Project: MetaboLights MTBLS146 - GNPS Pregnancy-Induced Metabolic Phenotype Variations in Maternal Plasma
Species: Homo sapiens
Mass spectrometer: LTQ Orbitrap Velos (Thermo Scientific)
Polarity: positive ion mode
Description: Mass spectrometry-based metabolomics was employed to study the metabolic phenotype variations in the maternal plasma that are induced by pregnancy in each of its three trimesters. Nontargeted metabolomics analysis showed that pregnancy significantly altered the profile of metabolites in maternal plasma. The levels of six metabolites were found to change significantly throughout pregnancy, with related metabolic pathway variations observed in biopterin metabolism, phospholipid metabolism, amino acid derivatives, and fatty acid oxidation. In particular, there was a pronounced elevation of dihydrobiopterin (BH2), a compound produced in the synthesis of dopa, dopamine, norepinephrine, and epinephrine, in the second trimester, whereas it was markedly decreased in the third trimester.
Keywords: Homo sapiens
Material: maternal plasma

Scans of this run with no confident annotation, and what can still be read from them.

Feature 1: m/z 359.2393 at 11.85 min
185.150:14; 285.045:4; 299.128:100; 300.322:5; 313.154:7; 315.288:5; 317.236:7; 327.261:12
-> Likely siloxane background ion. This scan alone may not settle the call. Confidence 0.93.

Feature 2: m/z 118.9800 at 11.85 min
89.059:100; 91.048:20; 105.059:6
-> Likely inorganic or metal-containing ion. This scan alone may not settle the call. Confidence 0.78.

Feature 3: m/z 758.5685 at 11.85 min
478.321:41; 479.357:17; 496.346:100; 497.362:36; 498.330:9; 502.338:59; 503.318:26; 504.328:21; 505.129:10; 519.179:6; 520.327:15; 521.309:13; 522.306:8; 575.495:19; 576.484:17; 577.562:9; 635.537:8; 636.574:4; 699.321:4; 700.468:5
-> Tentative composition C42H81NO8P+. This scan alone may not settle the call. Much of the strong signal is not assigned to this ion.

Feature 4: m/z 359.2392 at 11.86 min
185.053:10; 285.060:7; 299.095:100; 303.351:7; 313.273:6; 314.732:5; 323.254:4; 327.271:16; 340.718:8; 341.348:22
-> Likely siloxane background ion. This scan alone may not settle the call. Confidence 0.93.

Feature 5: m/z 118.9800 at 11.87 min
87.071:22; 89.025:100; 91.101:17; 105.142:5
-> Likely inorganic or metal-containing ion. This scan alone may not settle the call. Confidence 0.78.

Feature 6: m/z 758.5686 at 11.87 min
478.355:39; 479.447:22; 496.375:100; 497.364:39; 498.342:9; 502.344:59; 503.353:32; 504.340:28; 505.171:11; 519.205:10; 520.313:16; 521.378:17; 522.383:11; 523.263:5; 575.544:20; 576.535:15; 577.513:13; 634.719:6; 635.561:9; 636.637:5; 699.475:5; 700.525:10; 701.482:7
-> Tentative composition C42H81NO8P+. This scan alone may not settle the call. Confidence 0.77.
Fragment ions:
  m/z 478.355 C28H48NO5+
  m/z 479.447 C31H59O3+
  m/z 496.375 C25H55NO6P+
  m/z 504.340 C26H51NO6P+
  m/z 575.544 C38H71O3+
  m/z 576.535 C37H70NO3+
  m/z 635.561 C40H75O5+
  m/z 700.525 C39H75NO7P+

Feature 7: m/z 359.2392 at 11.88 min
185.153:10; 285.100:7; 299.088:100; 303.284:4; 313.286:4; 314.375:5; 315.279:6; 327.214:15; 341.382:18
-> Likely siloxane background ion. This scan alone may not settle the call. Confidence 0.93.

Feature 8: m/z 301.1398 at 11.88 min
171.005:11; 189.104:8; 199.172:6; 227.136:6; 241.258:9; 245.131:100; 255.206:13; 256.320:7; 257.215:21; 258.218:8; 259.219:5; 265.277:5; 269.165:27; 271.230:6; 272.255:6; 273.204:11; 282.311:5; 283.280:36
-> Tentative composition C16H22NaO4+. Another ion of the same compound would help confirm this. Much of the strong signal is not assigned to this ion.

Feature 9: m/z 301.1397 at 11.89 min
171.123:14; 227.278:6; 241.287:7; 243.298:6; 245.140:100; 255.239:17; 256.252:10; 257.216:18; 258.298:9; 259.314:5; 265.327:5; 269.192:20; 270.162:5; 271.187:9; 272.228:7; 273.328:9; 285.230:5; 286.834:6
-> Tentative composition C16H22NaO4+. Another ion of the same compound would help confirm this. Much of the strong signal is not assigned to this ion.

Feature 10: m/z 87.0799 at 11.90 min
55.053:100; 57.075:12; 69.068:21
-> Ion C5H11O+, likely [M+H]+ of C5H10O; structure open. Much of the strong signal is not assigned to this ion.

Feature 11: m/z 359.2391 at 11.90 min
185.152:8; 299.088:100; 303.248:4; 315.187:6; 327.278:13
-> Likely siloxane background ion. This scan alone may not settle the call. Confidence 0.93.

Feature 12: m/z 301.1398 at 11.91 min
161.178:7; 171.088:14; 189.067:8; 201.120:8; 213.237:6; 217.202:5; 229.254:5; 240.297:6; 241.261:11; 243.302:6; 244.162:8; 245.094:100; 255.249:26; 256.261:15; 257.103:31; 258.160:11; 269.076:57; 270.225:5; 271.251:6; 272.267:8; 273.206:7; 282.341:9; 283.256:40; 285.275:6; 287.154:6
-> Tentative composition C16H22NaO4+. Another ion of the same compound would help confirm this. Much of the strong signal is not assigned to this ion.

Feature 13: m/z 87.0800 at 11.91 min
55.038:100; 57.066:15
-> Tentative composition C5H11O+. This scan alone may not settle the call. Much of the strong signal is not assigned to this ion.

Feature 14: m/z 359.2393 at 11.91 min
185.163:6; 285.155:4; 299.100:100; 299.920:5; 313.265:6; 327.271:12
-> Likely siloxane background ion. This scan alone may not settle the call. Confidence 0.93.

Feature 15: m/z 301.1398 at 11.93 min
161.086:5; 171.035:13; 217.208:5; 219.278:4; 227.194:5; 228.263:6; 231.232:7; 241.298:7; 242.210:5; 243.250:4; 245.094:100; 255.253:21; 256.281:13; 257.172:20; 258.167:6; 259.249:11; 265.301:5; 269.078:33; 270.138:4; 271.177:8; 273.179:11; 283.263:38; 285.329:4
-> Tentative composition C16H22NaO4+. Another ion of the same compound would help confirm this. Much of the strong signal is not assigned to this ion.

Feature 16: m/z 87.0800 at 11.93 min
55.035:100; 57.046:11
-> Tentative composition C5H11O+. Much of the strong signal is not assigned to this ion.

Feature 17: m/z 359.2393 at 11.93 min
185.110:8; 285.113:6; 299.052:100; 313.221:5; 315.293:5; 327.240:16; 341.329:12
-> Likely siloxane background ion. This scan alone may not settle the call. Confidence 0.93.

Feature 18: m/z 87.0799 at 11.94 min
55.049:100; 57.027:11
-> Ion formula C5H11O+; adduct and structure open. This scan alone may not settle the call. Much of the strong signal is not assigned to this ion.

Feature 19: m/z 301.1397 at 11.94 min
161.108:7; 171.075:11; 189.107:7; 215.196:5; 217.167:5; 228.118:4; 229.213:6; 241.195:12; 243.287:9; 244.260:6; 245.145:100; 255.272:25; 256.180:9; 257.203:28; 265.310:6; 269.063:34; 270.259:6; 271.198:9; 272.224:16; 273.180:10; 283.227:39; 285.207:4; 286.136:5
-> Ion formula C16H22NaO4+; adduct and structure open. Another ion of the same compound would help confirm this. Much of the strong signal is not assigned to this ion.
